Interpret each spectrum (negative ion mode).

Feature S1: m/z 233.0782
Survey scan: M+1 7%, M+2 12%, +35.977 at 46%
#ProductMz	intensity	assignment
115.0512	50.99	C4H7N2O2- loss of C4H6O4
141.1146	45.47
143.0469	100.00	C5H7N2O3- loss of C3H6O3
Identity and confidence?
Ion formula probably C8H13N2O6-. (p = 0.89). Elutes at 357 s. Energy setting: 77.

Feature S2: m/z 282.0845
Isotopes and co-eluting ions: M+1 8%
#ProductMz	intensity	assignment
51.0393	2.73
65.9987	5.27	C3NO-
66.0099	10.55
108.0208	4.42	C4H2N3O- loss of C6H10N2O4
133.0152	15.89
150.0424	100.00	C5H4N5O- (*n1cnc2c(=O)[nH]c(N)nc21)
236.1954	2.70
282.0855	8.61	precursor
What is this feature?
Likely Guanosine, Nc1nc2c(ncn2C2OC(CO)C(O)C2O)c(=O)[nH]1 (C10H13N5O5, [M-H]-). (p = 0.83). Elutes at 369 s. Energy setting: 77.
Chance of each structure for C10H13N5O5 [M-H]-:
Guanosine, Nc1nc2c(ncn2C2OC(CO)C(O)C2O)c(=O)[nH]1, p=83%
something else, p=17%

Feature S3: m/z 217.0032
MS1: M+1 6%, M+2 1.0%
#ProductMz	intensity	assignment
59.0140	100.00	C2H3O2- loss of C2H6O6S
116.0720	2.10
129.1035	2.55
130.0884	4.14
143.1199	2.36
174.9929	26.78	C2H7O7S- loss of C2H2O
187.1087	4.01
217.0037	5.55	precursor
Annotation?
Ion formula probably C4H9O8S-. This ion alone may not settle the call. (p = 0.69). Elutes at 362 s. Energy setting: 77.

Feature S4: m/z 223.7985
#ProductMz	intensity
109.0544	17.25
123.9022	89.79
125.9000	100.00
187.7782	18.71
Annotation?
Likely inorganic or metal-containing ion. (p = 0.65). Elutes at 353 s. Energy setting: 77.

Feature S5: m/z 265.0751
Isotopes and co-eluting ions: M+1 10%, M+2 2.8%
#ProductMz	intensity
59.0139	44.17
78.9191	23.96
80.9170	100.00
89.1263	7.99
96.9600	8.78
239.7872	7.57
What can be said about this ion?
Ion formula probably C10H17O6S-. A better scan would help confirm this. Some main peaks are unassigned, so the spectrum may be mixed. Elutes at 367 s. Energy setting: 77.

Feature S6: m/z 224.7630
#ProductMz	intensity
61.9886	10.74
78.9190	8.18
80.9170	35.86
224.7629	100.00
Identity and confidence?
Likely inorganic or metal-containing ion. (p = 0.80). Elutes at 371 s. Energy setting: 77.

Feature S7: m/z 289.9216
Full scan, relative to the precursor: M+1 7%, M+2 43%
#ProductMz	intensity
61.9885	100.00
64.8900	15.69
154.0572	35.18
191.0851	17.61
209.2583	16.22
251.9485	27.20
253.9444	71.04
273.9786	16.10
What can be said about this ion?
Likely inorganic or metal-containing ion. A better scan would help confirm this. (p = 0.78). Elutes at 369 s. Energy setting: 77.

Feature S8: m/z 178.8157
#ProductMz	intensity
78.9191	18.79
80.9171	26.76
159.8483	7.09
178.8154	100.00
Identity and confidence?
Likely inorganic or metal-containing ion. A better scan would help confirm this. (p = 0.75). Elutes at 364 s. Energy setting: 77.

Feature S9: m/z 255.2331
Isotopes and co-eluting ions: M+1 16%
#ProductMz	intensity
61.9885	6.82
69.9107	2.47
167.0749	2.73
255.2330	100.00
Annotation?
Composition C16H31O2-; not identified further. Elutes at 365 s. Energy setting: 77.

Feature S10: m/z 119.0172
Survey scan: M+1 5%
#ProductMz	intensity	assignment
59.9674	14.78
60.9753	18.71	CHOS- loss of C3H6O
76.9702	71.48	CHO2S- loss of C3H6
78.8963	8.92
119.0173	100.00	precursor
Best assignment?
Ion formula probably C4H7O2S-. Likely class: Sulfonyls. (p = 0.51). Elutes at 355 s. Energy setting: 77.

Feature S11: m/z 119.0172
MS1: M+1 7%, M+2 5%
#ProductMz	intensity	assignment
41.9062	7.56
59.9676	11.44
60.9753	14.70	CHOS- loss of C3H6O
76.9702	52.54	CHO2S- loss of C3H6
94.9811	8.44
119.0172	100.00	precursor
What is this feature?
Ion formula probably C4H7O2S-. (p = 0.51). Elutes at 360 s. Energy setting: 77.

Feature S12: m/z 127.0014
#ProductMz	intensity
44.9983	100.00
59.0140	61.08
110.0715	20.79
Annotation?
Reads as salt cluster ion (C3H4O4Na-). A better scan would help confirm this. (p = 0.95). Elutes at 355 s. Energy setting: 77.

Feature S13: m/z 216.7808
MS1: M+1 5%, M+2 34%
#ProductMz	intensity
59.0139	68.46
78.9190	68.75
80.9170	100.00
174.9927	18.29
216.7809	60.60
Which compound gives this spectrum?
Likely inorganic or metal-containing ion. (p = 0.80). Elutes at 367 s. Energy setting: 77.

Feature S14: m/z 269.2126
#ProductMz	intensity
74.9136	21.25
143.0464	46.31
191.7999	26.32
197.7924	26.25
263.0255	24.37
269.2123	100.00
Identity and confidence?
Ion formula probably C16H29O3-. The spectrum may be mixed. Elutes at 354 s. Energy setting: 77.

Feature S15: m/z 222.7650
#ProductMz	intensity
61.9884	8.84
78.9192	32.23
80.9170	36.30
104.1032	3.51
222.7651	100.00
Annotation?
Likely inorganic or metal-containing ion. A better scan would help confirm this. (p = 0.78). Elutes at 367 s. Energy setting: 77.

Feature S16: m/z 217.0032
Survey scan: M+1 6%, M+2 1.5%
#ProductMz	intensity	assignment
59.0139	100.00	C2H3O2- loss of C2H6O6S
130.0875	4.34
174.9929	29.93	C2H7O7S- loss of C2H2O
187.1096	5.07
217.0037	6.73	precursor
What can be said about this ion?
C4H9O8S-; most likely C3H8O6S as [M+HCOO]-. No structure assigned. This ion alone may not settle the call. (p = 0.73). Elutes at 356 s. Energy setting: 77.

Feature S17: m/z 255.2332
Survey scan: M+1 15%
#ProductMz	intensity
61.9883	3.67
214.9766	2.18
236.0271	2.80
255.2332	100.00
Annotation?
Composition C16H31O2-; not identified further. Elutes at 362 s. Energy setting: 77.

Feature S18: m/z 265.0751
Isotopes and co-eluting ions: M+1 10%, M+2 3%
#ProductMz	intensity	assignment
59.0140	100.00	C2H3O2-
94.9664	19.70
123.0332	19.09
Annotation?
Composition C10H17O6S-; not identified further. A better scan would help confirm this. (p = 0.92). Elutes at 356 s. Energy setting: 77.

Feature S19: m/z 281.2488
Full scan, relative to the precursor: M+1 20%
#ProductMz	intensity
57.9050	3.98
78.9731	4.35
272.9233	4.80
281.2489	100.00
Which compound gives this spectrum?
Composition C18H33O2-; not identified further. Elutes at 357 s. Energy setting: 77.

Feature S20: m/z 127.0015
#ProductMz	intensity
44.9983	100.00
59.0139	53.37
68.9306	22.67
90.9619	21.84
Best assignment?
Reads as salt cluster ion (C3H4O4Na-). A better scan would help confirm this. (p = 0.95). Elutes at 361 s. Energy setting: 77.

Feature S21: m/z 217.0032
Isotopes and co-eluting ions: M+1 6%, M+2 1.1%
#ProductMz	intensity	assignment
55.9195	2.51
59.0140	100.00	C2H3O2- loss of C2H6O6S
130.0876	2.45
174.9931	28.25
187.1089	5.94
217.0033	5.25	precursor
Annotation?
Ion formula probably C4H9O8S-. This ion alone may not settle the call. (p = 0.72). Elutes at 359 s. Energy setting: 77.

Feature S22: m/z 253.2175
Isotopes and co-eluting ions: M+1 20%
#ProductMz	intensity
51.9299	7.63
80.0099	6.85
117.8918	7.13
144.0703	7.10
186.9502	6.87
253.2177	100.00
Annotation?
Ion formula probably C16H29O2-. Elutes at 368 s. Energy setting: 77.

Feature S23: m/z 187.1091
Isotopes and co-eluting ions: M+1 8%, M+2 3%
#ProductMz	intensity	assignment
44.9984	59.86	CHO2- loss of C7H14N2O
59.0140	43.33	C2H3O2- loss of C6H12N2O
76.9984	46.61
143.1192	78.47	C7H15N2O- loss of CO2
187.1092	100.00	precursor
What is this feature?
C8H15N2O3-; most likely C8H16N2O3 as [M-H]-. No structure assigned. (p = 0.90). Elutes at 359 s. Energy setting: 77.

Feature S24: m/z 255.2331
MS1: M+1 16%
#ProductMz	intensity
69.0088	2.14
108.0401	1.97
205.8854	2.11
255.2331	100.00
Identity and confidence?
Composition C16H31O2-; not identified further. Elutes at 355 s. Energy setting: 77.

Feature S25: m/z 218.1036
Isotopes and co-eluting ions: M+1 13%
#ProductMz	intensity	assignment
59.0140	34.42	C2H3O2- acetate or sugar cross-ring ion
60.8980	12.59
71.9519	12.94
88.0406	100.00	C3H6NO2- loss of C6H10O3
107.1372	13.39
146.0826	80.91	C6H12NO3- (*NC(=O)C(O)C(C)(C)CO)
What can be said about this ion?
Likely pantothenic acid, CC(C)(CO)C(O)C(=O)NCCC(=O)O (C9H17NO5, [M-H]-). (p = 0.88). Elutes at 360 s. Energy setting: 77.
Chance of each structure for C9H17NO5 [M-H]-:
pantothenic acid, CC(C)(CO)C(O)C(=O)NCCC(=O)O, p=88%
something else, p=12%

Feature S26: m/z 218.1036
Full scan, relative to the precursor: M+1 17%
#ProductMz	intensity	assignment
59.0140	26.66	C2H3O2- acetate or sugar cross-ring ion
88.0404	100.00	C3H6NO2- loss of C6H10O3
101.1351	13.29
146.0827	51.17	C6H12NO3- (*NC(=O)C(O)C(C)(C)CO)
177.2107	14.75
218.1023	26.93	precursor
Identity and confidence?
Likely pantothenic acid, CC(C)(CO)C(O)C(=O)NCCC(=O)O (C9H17NO5, [M-H]-). (p = 0.88). Elutes at 364 s. Energy setting: 77.
Chance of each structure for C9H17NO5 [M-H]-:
pantothenic acid, CC(C)(CO)C(O)C(=O)NCCC(=O)O, p=88%
something else, p=12%

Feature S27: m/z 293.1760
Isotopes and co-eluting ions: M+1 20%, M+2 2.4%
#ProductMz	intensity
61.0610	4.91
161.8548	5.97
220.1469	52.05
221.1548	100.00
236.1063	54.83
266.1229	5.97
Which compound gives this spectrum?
Tentative formulas, best first: C17H25O4- 0.89. Elutes at 371 s. Energy setting: 77.

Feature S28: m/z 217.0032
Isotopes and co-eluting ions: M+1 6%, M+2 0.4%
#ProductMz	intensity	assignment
59.0139	100.00	C2H3O2- loss of C2H6O6S
78.9191	30.59
80.9169	46.04
174.9928	34.23	C2H7O7S- loss of C2H2O
187.1099	2.14
217.0033	8.33	precursor
Best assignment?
Ion formula probably C4H9O8S-. This ion alone may not settle the call. (p = 0.70). Elutes at 365 s. Energy setting: 77.

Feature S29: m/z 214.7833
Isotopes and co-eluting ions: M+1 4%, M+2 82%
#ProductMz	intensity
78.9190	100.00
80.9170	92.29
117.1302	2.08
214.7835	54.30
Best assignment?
Likely inorganic or metal-containing ion. A better scan would help confirm this. (p = 0.78). Elutes at 366 s. Energy setting: 77.

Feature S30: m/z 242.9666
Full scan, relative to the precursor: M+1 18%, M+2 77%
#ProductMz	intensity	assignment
59.0139	100.00	C2H3O2- loss of C7H5BrO
61.0146	8.25
61.9059	9.25
70.9044	9.31
156.1596	9.63
205.0580	10.28
What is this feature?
Ion formula probably C9H8BrO3-. A better scan would help confirm this. (p = 0.70). Elutes at 353 s. Energy setting: 77.

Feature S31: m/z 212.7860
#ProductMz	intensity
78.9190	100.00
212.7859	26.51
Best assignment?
Likely inorganic or metal-containing ion. (p = 0.65). Elutes at 367 s. Energy setting: 77.

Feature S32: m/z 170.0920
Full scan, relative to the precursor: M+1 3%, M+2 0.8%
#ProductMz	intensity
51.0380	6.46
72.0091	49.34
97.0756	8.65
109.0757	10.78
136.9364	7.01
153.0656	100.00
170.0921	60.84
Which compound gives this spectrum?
Losses from the precursor: NH3 to 153.0656. Elutes at 356 s. Energy setting: 77.

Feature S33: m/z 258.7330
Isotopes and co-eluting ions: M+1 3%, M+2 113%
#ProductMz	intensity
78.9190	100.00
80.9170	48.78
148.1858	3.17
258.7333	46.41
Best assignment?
Likely inorganic or metal-containing ion. A better scan would help confirm this. (p = 0.78). Elutes at 371 s. Energy setting: 77.

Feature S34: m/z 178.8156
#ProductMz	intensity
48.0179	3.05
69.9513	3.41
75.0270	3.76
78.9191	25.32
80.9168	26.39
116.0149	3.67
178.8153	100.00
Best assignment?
Likely inorganic or metal-containing ion. A better scan would help confirm this. (p = 0.73). Elutes at 368 s. Energy setting: 77.

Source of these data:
Mass spectrometer: Thermo Orbitrap Exploris 240
Run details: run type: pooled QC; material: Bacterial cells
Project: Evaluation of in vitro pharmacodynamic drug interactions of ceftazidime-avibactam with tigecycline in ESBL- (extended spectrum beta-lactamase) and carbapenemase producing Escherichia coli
